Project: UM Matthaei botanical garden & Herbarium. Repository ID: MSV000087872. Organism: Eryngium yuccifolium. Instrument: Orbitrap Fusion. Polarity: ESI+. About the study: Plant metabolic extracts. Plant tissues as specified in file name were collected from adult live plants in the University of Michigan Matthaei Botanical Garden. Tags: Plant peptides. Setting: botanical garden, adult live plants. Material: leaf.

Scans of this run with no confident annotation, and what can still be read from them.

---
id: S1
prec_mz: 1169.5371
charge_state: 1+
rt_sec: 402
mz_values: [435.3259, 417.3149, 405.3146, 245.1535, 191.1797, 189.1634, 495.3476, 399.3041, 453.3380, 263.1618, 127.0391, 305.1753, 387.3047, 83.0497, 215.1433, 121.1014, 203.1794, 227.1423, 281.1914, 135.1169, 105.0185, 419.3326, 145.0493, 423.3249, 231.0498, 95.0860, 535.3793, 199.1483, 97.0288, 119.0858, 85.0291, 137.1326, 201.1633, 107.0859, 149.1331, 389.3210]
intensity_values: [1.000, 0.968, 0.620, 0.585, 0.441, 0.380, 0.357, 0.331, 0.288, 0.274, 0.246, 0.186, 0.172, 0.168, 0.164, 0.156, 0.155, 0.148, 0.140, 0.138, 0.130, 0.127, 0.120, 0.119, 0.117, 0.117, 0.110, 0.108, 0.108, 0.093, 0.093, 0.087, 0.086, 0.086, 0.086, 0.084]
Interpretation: By mass alone: 149.1331 C11H17+, 137.1326 C10H17+, 135.1169 C10H15+, 127.0391 C6H7O3+, 121.1014 C9H13+, 119.0858 C9H11+, 107.0859 C8H11+, 105.0185 C3H5O4+, 97.0288 C5H5O2+, 95.0860 C7H11+, 85.0291 C4H5O2+, 83.0497 C5H7O+.

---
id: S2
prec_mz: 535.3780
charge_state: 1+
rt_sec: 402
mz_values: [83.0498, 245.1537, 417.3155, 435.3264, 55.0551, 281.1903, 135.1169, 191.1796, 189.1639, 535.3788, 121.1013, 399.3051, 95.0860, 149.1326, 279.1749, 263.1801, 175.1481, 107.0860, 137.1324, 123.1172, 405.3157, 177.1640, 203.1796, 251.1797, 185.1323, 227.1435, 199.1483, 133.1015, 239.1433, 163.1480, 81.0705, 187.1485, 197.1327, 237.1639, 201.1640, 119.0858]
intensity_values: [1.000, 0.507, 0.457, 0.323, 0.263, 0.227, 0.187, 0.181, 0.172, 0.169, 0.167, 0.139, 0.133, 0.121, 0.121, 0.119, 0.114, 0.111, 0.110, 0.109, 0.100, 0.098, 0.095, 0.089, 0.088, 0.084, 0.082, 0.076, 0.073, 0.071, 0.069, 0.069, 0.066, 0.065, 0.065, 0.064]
assignment: ["C5H7O+", "C16H21O2+", "C30H41O+ loss of C5H10O3", "C30H43O2+ loss of C5H8O2", "C4H7+", "C20H25O+", "C10H15+", "C14H23+", "C14H21+", "C35H51O4+ (precursor)", "C9H13+", "C30H39+ loss of C5H12O4", "C7H11+", "C11H17+", "C20H23O+", "C20H23+", "C13H19+", "C8H11+", "C10H17+", "C9H15+", "C29H41O+ loss of C6H10O3", "C13H21+", "C15H23+", "C19H23+", "C14H17+", "C16H19O+", "C15H19+", "C10H13+", "C17H19O+", "C12H19+", "C6H9+", "C14H19+", "C15H17+", "C18H21+", "C15H21+", "C9H11+"]
Interpretation: Tentative composition C35H51O4+. Likely class: Prenol lipids.

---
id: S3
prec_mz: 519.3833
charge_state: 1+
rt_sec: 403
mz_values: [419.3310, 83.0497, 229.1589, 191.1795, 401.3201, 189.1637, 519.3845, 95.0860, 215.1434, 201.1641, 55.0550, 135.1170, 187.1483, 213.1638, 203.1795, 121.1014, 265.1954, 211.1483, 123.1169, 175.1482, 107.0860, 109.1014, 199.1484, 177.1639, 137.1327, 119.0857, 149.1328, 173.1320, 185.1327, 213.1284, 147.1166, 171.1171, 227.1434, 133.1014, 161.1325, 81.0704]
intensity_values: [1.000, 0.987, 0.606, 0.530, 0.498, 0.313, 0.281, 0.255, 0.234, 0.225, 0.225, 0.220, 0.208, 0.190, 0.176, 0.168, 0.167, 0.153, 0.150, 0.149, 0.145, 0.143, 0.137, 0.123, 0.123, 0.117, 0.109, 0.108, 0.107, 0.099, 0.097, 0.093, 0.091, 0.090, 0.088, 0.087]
assignment: ["C30H43O+ loss of C5H8O2", "C5H7O+", "C16H21O+", "C14H23+", "C30H41+ loss of C5H10O3", "C14H21+", "C35H51O3+ (precursor)", "C7H11+", "C15H19O+", "C15H21+", "C4H7+", "C10H15+", "C14H19+", "C16H21+", "C15H23+", "C9H13+", "C20H25+", "C16H19+", "C9H15+", "C13H19+", "C8H11+", "C8H13+", "C15H19+", "C13H21+", "C10H17+", "C9H11+", "C11H17+", "C13H17+", "C14H17+", "C15H17O+", "C11H15+", "C13H15+", "C16H19O+", "C10H13+", "C12H17+", "C6H9+"]
Interpretation: Tentative composition C35H51O3+. Likely class: Prenol lipids.

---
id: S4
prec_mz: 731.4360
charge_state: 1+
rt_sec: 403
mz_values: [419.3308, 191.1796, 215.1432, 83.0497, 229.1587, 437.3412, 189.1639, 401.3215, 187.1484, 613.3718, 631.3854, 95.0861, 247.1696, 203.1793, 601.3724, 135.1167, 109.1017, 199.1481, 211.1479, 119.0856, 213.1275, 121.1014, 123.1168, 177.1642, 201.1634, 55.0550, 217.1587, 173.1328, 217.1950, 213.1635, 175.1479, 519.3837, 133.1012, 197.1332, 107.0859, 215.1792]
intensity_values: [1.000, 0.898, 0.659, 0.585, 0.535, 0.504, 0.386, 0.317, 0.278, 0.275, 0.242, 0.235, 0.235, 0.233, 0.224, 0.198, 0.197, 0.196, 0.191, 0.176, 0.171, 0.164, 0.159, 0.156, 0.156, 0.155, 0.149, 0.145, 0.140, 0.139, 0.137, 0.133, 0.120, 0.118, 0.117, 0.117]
assignment: ["C30H43O+", "C14H23+", "C15H19O+", "C5H7O+", "C16H21O+", "C30H45O2+", "C14H21+", "C30H41+", "C14H19+", null, "C36H55O9+ loss of C5H8O2", "C7H11+", "C16H23O2+", "C15H23+", null, "C10H15+", "C8H13+", "C15H19+", "C16H19+", "C9H11+", "C15H17O+", "C9H13+", "C9H15+", "C13H21+", "C15H21+", "C4H7+", "C15H21O+", "C13H17+", "C16H25+", "C16H21+", "C13H19+", "C35H51O3+", "C10H13+", "C15H17+", "C8H11+", "C16H23+"]
Interpretation: Ion C41H63O11+, likely [M+H]+ of C41H62O11; structure open.

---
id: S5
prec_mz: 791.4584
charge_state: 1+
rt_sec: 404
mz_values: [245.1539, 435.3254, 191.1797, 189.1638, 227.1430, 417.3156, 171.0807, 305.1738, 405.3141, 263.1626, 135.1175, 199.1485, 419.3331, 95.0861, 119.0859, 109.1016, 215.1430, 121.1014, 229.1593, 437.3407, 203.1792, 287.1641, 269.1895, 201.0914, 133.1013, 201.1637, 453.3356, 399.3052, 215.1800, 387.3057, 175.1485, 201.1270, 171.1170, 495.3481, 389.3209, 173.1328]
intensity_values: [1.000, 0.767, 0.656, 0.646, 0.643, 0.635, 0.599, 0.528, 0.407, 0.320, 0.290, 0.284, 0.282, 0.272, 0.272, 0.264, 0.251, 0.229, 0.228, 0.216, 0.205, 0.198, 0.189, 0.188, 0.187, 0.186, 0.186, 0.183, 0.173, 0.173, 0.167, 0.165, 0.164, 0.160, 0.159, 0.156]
assignment: ["C16H21O2+", null, "C14H23+", "C14H21+", "C16H19O+", "C30H41O+", "C12H11O+", null, null, null, "C10H15+", "C15H19+", "C30H43O+", "C7H11+", "C9H11+", "C8H13+", "C15H19O+", "C9H13+", "C16H21O+", null, "C15H23+", "C18H23O3+", null, "C13H13O2+", "C10H13+", "C15H21+", null, "C30H39+", "C16H23+", "C29H39+", "C13H19+", null, "C13H15+", "C32H47O4+", "C29H41+", "C13H17+"]
Interpretation: Tentative composition C43H67O13+.

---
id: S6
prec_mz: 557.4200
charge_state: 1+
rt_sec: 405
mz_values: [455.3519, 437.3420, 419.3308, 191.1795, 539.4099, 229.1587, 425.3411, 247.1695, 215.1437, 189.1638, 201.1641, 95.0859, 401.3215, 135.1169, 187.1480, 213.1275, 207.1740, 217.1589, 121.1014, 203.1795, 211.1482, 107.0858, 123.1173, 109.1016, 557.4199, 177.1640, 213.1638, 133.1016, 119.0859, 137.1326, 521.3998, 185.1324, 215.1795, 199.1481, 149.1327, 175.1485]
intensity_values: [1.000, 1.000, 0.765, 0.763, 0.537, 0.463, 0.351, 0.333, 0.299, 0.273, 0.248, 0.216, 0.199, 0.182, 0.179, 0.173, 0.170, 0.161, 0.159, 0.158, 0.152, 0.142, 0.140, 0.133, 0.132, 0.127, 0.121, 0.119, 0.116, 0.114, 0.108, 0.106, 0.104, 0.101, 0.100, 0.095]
assignment: ["C30H47O3+ loss of C5H10O2", "C30H45O2+ loss of C5H12O3", null, "C14H23+", "C35H55O4+ loss of H2O", "C16H21O+", "C29H45O2+ loss of C6H12O3", "C16H23O2+", "C15H19O+", "C14H21+", "C15H21+", "C7H11+", null, "C10H15+", "C14H19+", "C15H17O+", null, "C15H21O+", "C9H13+", "C15H23+", "C16H19+", "C8H11+", "C9H15+", "C8H13+", "C35H57O5+ (precursor)", "C13H21+", "C16H21+", "C10H13+", "C9H11+", "C10H17+", "C35H53O3+ loss of 2 H2O", "C14H17+", "C16H23+", "C15H19+", "C11H17+", "C13H19+"]
Interpretation: Ion C35H57O5+, likely [M+H]+ of C35H56O5; structure open.
Candidates for C35H56O5 [M+H]+, with the chance of each: CCC(C)C(=O)OC1CC(C)(C)CC2C3=CCC4C5(C)CCC(O)C(C)(C)C5CCC4(C)C3(C)CC(=O)C12CO (in silico) 11%; CC(C)CC(=O)OC1CC(C)(C)CC2C3=CCC4C5(C)CCC(O)C(C)(C)C5CCC4(C)C3(C)CC(=O)C12CO (in silico) 4%; none of these 85%

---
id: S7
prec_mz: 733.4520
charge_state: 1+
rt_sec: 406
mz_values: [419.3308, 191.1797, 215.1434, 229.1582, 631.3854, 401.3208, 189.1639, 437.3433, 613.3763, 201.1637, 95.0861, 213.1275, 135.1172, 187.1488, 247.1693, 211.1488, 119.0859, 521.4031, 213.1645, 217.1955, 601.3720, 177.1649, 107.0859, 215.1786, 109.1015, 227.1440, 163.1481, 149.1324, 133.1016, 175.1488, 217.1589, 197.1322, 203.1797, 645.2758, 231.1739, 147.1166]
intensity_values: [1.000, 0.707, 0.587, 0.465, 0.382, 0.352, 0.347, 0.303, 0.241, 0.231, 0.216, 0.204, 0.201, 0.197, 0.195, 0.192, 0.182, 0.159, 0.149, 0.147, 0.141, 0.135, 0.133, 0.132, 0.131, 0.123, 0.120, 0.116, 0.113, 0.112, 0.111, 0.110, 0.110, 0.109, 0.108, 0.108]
assignment: ["C30H43O+", "C14H23+", "C15H19O+", null, "C36H55O9+ loss of C5H10O2", "C30H41+", "C14H21+", "C30H45O2+", "C36H53O8+ loss of C5H12O3", "C15H21+", "C7H11+", "C15H17O+", "C10H15+", "C14H19+", "C16H23O2+", "C16H19+", "C9H11+", null, "C16H21+", "C16H25+", null, "C13H21+", "C8H11+", null, "C8H13+", "C16H19O+", "C12H19+", "C11H17+", "C10H13+", "C13H19+", "C15H21O+", "C15H17+", "C15H23+", null, null, "C11H15+"]
Interpretation: Tentative composition C41H65O11+.

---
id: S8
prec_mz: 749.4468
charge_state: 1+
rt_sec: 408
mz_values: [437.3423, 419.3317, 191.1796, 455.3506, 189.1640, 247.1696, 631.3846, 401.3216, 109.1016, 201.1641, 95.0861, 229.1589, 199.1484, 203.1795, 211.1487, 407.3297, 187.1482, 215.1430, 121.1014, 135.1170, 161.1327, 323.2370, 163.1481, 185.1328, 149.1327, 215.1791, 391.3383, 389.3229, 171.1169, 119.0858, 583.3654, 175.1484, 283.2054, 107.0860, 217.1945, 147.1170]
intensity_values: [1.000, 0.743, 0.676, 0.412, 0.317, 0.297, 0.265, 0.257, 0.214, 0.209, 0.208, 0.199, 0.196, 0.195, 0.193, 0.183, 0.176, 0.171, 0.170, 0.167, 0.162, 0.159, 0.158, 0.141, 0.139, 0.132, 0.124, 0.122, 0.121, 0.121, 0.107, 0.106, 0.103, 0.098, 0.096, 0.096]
assignment: ["C30H45O2+", "C30H43O+", "C14H23+", null, "C14H21+", "C16H23O2+", "C36H55O9+ loss of C5H10O3", "C30H41+", "C8H13+", "C15H21+", "C7H11+", "C16H21O+", "C15H19+", "C15H23+", "C16H19+", null, "C14H19+", "C15H19O+", "C9H13+", "C10H15+", "C12H17+", "C23H31O+", "C12H19+", "C14H17+", "C11H17+", null, "C29H43+", "C29H41+", "C13H15+", "C9H11+", "C35H51O7+ loss of C6H14O5", "C13H19+", null, "C8H11+", null, "C11H15+"]
Interpretation: Ion C41H65O12+, likely [M+H]+ of C41H64O12; structure open.

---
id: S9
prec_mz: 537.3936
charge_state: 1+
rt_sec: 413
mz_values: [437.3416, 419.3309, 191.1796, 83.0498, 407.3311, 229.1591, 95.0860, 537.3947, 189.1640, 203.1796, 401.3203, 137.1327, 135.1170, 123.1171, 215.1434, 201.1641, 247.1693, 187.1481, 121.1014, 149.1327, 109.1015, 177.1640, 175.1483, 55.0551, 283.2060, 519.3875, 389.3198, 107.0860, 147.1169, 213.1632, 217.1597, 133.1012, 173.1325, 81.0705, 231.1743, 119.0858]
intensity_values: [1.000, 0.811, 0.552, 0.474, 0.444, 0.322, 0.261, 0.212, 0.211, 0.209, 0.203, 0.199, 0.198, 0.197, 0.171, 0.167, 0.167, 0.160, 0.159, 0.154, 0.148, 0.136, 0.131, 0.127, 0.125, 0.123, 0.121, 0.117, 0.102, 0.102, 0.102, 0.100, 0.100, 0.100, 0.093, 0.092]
assignment: ["C30H45O2+ loss of C5H8O2", "C30H43O+ loss of C5H10O3", "C14H23+", "C5H7O+", "C29H43O+ loss of C6H10O3", "C16H21O+", "C7H11+", "C35H53O4+ (precursor)", "C14H21+", "C15H23+", "C30H41+ loss of C5H12O4", "C10H17+", "C10H15+", "C9H15+", "C15H19O+", "C15H21+", "C16H23O2+", "C14H19+", "C9H13+", "C11H17+", "C8H13+", "C13H21+", "C13H19+", "C4H7+", "C20H27O+", null, null, "C8H11+", "C11H15+", null, "C15H21O+", "C10H13+", "C13H17+", "C6H9+", "C16H23O+", "C9H11+"]
Interpretation: [M+H-2H2O]+ of C35H56O6; a weak lead is CC=C(C)C(=O)OC1CC2(C)C(=CCC3C4(C)CCC(O)C(C)(C)C4CCC32C)C2CC(C)(C)C(O)C(O)C12CO or something close to it.

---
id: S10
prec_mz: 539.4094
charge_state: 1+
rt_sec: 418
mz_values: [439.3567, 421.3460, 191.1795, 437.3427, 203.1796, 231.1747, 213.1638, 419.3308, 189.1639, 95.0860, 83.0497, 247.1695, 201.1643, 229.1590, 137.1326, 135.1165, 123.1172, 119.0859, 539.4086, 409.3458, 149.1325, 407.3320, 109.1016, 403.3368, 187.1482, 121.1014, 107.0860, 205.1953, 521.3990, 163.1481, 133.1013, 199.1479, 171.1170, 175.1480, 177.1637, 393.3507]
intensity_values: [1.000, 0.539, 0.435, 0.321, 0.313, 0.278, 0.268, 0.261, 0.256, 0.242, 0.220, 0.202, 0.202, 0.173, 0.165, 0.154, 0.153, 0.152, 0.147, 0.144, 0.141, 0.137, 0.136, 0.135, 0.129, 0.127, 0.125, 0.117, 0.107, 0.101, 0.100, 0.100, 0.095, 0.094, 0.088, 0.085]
assignment: [null, null, "C14H23+", "C30H45O2+ loss of C5H10O2", "C15H23+", "C16H23O+", "C16H21+", "C30H43O+ loss of C5H12O3", "C14H21+", "C7H11+", "C5H7O+", "C16H23O2+", "C15H21+", "C16H21O+", "C10H17+", "C10H15+", "C9H15+", "C9H11+", "C35H55O4+ (precursor)", null, "C11H17+", "C29H43O+ loss of C6H12O3", "C8H13+", "C30H43+ loss of C5H12O4", "C14H19+", "C9H13+", "C8H11+", "C15H25+", "C35H53O3+ loss of H2O", "C12H19+", "C10H13+", "C15H19+", "C13H15+", "C13H19+", "C13H21+", null]
Interpretation: Ion formula C35H55O4+; adduct and structure open. Likely class: Prenol lipids.

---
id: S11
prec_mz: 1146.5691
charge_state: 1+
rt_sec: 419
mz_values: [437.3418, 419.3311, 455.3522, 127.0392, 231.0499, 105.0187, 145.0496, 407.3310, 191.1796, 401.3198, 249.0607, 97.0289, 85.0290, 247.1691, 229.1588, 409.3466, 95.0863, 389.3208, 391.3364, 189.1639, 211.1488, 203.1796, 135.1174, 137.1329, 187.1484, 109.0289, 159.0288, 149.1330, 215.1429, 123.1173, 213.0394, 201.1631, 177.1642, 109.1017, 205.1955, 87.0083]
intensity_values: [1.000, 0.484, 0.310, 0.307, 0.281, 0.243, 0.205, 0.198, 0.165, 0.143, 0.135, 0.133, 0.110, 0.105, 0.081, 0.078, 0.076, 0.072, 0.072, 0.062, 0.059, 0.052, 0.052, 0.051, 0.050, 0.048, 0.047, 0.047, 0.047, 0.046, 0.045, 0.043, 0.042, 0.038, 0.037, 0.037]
assignment: ["C30H45O2+", "C30H43O+", "C30H47O3+", "C6H7O3+", "C9H11O7+", "C3H5O4+", "C6H9O4+", "C29H43O+", "C14H23+", null, "C9H13O8+", "C5H5O2+", "C4H5O2+", "C16H23O2+", "C16H21O+", "C29H45O+", "C7H11+", "C29H41+", "C29H43+", "C14H21+", "C16H19+", "C15H23+", "C10H15+", "C10H17+", "C14H19+", "C6H5O2+", "C6H7O5+", "C11H17+", "C15H19O+", "C9H15+", "C9H9O6+", null, "C13H21+", null, null, null]
Interpretation: Ion C55H88NO24+, likely [M+NH4]+ of C55H84O24; structure open. Likely class: Prenol lipids.

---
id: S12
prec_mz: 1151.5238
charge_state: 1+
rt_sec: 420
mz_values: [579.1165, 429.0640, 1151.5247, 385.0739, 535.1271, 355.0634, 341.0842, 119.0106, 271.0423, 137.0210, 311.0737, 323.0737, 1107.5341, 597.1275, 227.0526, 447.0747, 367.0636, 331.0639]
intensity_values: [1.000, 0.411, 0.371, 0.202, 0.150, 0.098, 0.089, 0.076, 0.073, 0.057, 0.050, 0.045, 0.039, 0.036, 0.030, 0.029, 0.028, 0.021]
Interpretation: Tentative composition C55H84NaO24+. Much of the strong signal is not assigned to this ion.

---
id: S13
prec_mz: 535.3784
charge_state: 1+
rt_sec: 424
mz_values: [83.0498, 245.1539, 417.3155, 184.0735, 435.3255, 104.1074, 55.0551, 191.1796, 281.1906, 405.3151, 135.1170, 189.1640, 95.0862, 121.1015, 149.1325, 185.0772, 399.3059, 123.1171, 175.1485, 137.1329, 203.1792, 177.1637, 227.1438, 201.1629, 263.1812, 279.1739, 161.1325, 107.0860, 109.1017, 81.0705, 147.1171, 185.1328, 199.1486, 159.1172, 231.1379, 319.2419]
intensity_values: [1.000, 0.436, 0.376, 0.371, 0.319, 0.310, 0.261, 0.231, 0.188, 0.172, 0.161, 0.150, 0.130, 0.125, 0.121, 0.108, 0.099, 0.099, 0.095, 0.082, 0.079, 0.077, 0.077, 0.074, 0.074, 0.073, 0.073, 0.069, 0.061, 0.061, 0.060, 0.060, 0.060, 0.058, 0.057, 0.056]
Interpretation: By mass alone: 161.1325 C12H17+, 159.1172 C12H15+, 149.1325 C11H17+, 147.1171 C11H15+, 137.1329 C10H17+, 135.1170 C10H15+, 123.1171 C9H15+, 121.1015 C9H13+, 109.1017 C8H13+, 107.0860 C8H11+, 104.1074 C5H14NO+, 95.0862 C7H11+, 83.0498 C5H7O+, 81.0705 C6H9+. Commonly read as 104.1074 (choline), though other structures fit. Ranked ion formulas (unconfirmed): C27H55N2O6S+ 0.11.

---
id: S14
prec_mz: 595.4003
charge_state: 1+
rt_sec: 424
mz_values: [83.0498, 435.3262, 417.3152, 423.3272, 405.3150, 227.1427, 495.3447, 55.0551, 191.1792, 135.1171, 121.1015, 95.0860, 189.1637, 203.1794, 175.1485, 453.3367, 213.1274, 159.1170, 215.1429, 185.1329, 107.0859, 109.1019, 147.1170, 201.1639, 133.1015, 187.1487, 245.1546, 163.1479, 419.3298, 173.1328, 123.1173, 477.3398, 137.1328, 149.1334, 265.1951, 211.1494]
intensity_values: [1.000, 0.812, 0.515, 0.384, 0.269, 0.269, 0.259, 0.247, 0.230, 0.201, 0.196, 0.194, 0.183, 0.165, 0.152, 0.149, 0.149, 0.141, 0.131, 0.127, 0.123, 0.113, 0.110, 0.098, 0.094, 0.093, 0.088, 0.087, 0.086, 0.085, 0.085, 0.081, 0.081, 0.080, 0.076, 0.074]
assignment: ["C5H7O+", "C30H43O2+ loss of C7H12O4", "C30H41O+ loss of C7H14O5", "C29H43O2+ loss of C8H12O4", "C29H41O+ loss of C8H14O5", null, null, "C4H7+", "C14H23+", "C10H15+", "C9H13+", "C7H11+", "C14H21+", "C15H23+", "C13H19+", "C30H45O3+ loss of C7H10O3", "C15H17O+", "C12H15+", "C15H19O+", "C14H17+", "C8H11+", "C8H13+", "C11H15+", "C15H21+", "C10H13+", "C14H19+", "C16H21O2+", "C12H19+", null, "C13H17+", "C9H15+", null, "C10H17+", "C11H17+", "C20H25+", "C16H19+"]
Interpretation: Tentative composition C37H55O6+.

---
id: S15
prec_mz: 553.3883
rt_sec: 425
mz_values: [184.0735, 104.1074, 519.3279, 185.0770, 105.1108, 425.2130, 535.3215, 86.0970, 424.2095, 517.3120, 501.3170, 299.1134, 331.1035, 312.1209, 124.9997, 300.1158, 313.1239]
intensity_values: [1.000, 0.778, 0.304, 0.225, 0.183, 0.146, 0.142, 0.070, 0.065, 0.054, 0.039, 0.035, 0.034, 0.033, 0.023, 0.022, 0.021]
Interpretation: By mass alone: 104.1074 C5H14NO+, 86.0970 C5H12N+. Commonly read as 104.1074 (choline), though other structures fit.

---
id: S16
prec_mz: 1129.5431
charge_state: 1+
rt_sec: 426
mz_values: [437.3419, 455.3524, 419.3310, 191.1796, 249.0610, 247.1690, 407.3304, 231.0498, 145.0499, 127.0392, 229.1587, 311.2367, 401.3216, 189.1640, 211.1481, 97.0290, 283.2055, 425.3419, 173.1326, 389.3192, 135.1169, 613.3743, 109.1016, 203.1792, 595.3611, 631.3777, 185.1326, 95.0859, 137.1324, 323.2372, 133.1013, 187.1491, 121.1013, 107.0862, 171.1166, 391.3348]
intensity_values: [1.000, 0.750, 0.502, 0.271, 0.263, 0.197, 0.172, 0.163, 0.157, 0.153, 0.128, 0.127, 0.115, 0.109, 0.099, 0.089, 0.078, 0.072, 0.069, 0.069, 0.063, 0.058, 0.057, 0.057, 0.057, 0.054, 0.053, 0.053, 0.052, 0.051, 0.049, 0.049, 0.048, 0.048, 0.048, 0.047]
assignment: ["C30H45O2+", "C30H47O3+", "C30H43O+", "C14H23+", "C9H13O8+", null, null, "C9H11O7+", "C6H9O4+", "C6H7O3+", "C16H21O+", null, "C30H41+", "C14H21+", "C16H19+", "C5H5O2+", "C20H27O+", "C29H45O2+", "C13H17+", null, "C10H15+", null, "C8H13+", "C15H23+", null, null, "C14H17+", "C7H11+", "C10H17+", "C23H31O+", "C10H13+", "C14H19+", "C9H13+", "C8H11+", "C13H15+", null]
Interpretation: Tentative composition C55H85O24+. Likely class: Prenol lipids.
